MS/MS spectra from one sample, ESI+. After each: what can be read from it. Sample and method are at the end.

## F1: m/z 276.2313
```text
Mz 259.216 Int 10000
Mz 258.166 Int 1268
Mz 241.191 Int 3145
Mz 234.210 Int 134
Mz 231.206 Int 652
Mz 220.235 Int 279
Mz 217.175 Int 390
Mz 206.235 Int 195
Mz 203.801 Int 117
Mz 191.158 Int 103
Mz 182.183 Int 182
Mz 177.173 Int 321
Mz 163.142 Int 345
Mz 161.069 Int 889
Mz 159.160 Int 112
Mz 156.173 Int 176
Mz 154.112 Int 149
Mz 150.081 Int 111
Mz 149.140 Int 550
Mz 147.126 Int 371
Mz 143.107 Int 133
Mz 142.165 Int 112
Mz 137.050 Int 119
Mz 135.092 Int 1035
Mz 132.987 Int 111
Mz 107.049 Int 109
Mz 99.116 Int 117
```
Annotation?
Composition C18H30NO+; not identified further. A better scan would help confirm this. Much of the strong signal is not assigned to this ion. Retention time: 531 s.

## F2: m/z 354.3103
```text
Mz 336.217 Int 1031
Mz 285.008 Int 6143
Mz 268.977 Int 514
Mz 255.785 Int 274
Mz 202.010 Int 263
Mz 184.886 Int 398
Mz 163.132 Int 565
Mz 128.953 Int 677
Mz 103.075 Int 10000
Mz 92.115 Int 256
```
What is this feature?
Reads as siloxane background ion. A better scan would help confirm this. Confidence 0.93. Retention time: 533 s.

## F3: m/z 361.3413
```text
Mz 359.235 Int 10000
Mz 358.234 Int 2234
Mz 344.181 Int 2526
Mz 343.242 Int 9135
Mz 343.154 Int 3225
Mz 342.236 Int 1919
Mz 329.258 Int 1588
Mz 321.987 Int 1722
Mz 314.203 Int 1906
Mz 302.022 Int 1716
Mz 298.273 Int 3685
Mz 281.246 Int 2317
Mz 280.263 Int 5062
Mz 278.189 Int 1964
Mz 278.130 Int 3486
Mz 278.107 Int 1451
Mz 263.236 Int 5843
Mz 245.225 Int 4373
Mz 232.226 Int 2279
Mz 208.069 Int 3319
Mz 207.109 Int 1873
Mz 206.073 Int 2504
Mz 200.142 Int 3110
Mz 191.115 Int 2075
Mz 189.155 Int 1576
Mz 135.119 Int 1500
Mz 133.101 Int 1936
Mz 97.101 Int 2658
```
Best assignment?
Low-mass fragments fit 133.101 C10H13+, 97.101 C7H13+. No confident formula. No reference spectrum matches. Retention time: 534 s.

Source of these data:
Organism or sample type: Mus musculus
Mass spectrometer: LTQ Orbitrap Velos
Preparation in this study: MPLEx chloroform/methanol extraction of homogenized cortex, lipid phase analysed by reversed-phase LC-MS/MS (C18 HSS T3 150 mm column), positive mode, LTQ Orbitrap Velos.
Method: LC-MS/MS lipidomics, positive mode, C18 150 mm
Treatment: mock (PBS)
Time: 6 days
Material: brain cortex
Extract: MPLEx chloroform/methanol, lipid phase
Strain: C57BL/6J
Project: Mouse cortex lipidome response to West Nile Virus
Keywords: omics, lipidomics, WNV
Accession: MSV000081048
